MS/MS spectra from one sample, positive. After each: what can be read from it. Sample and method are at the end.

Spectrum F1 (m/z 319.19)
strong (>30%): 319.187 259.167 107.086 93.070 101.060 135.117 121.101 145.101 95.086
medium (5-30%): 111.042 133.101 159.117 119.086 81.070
Small ions: 159.117 C12H15+, 145.101 C11H13+, 135.117 C10H15+, 119.086 C9H11+, 107.086 C8H11+, 101.060 C5H9O2+, 95.086 C7H11+, 93.070 C7H9+, 81.070 C6H9+. Formula: undetermined. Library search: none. It comes off at 4.1 min.

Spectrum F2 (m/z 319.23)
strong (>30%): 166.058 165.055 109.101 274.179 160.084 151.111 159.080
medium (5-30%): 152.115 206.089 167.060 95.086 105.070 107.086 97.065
Small ions: 109.101 C8H13+, 107.086 C8H11+, 105.070 C8H9+, 97.065 C6H9O+, 95.086 C7H11+. Formula: undetermined. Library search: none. It comes off at 4.2 min.

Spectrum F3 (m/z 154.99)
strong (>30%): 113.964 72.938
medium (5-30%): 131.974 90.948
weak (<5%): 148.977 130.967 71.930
Reads as inorganic or metal-containing ion. It comes off at 4.1 min.

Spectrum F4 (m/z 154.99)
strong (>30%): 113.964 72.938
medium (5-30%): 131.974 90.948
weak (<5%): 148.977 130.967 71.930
Reads as inorganic or metal-containing ion. It comes off at 4.2 min.

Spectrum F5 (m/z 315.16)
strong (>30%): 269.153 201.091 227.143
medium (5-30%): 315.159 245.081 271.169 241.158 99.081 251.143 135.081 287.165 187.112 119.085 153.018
Small ions: 135.081 C9H11O+, 119.085 C9H11+, 99.081 C6H11O+. Formula: undetermined. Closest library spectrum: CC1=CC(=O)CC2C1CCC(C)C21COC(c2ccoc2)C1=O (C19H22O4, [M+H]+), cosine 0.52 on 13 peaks; too weak to name it. It comes off at 4.2 min.

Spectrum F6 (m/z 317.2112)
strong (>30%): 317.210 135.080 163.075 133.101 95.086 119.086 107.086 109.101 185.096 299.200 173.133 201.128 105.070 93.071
Small ions: 173.133 C13H17+, 135.080 C9H11O+, 119.086 C9H11+, 109.101 C8H13+, 107.086 C8H11+, 105.070 C8H9+, 95.086 C7H11+, 93.071 C7H9+. Formula: undetermined. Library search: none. It comes off at 4.2 min.

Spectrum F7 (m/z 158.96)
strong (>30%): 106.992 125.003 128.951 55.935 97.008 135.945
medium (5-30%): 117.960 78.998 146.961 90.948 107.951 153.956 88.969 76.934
Likely calcium adduct ion: CaC4H2NO2Na+. It comes off at 4.1 min.

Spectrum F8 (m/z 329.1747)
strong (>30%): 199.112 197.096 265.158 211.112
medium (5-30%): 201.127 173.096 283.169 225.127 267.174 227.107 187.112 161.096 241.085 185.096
Formula: undetermined. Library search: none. It comes off at 4.2 min.

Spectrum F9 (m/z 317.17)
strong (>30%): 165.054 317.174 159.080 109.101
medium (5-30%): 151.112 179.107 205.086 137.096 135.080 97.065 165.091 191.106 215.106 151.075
Small ions: 151.112 C10H15O+, 137.096 C9H13O+, 135.080 C9H11O+, 109.101 C8H13+, 97.065 C6H9O+. Formula: undetermined. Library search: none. It comes off at 4.2 min.

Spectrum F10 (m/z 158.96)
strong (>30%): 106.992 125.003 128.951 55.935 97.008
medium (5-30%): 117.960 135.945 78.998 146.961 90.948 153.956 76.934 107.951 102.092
Likely calcium adduct ion: CaC4H2NO2Na+. It comes off at 4.2 min.

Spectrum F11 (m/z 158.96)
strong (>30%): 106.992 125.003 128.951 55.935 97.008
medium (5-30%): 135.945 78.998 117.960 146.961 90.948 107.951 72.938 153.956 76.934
Likely calcium adduct ion: CaC4H2NO2Na+. It comes off at 4.3 min.

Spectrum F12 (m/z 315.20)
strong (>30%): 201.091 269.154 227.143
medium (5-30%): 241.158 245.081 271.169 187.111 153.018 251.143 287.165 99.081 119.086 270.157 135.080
Small ions: 99.081 C6H11O+. Formula: undetermined. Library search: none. It comes off at 4.2 min.

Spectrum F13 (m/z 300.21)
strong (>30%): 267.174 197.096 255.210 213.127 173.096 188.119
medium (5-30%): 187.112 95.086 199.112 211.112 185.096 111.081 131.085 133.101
Likely calcium adduct ion: CaC14H32N2O2+. It comes off at 4.2 min.

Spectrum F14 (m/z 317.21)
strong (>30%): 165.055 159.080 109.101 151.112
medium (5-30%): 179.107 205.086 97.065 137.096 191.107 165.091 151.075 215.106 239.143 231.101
Small ions: 151.112 C10H15O+, 137.096 C9H13O+, 109.101 C8H13+, 97.065 C6H9O+. Formula: undetermined. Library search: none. It comes off at 4.2 min.

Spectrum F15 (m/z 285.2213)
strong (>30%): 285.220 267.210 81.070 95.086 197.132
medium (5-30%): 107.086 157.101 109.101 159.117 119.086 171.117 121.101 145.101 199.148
Small ions: 171.117 C13H15+, 159.117 C12H15+, 145.101 C11H13+, 119.086 C9H11+, 109.101 C8H13+, 107.086 C8H11+, 95.086 C7H11+, 81.070 C6H9+. Formula: undetermined. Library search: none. It comes off at 4.2 min.

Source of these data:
Species: Euphorbiaceae
Instrument: Q-Exactive Plus
Preparation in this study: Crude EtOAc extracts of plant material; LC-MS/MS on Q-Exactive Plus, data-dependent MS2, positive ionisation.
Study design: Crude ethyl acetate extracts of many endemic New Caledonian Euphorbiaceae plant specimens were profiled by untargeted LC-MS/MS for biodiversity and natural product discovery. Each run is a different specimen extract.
Sample: setting: New Caledonia; material: plant crude extract; method: Q-Exactive Plus, ddMS2, positive mode; extract: ethyl acetate
Data set: New Caledonian Euphorbiaceae part2
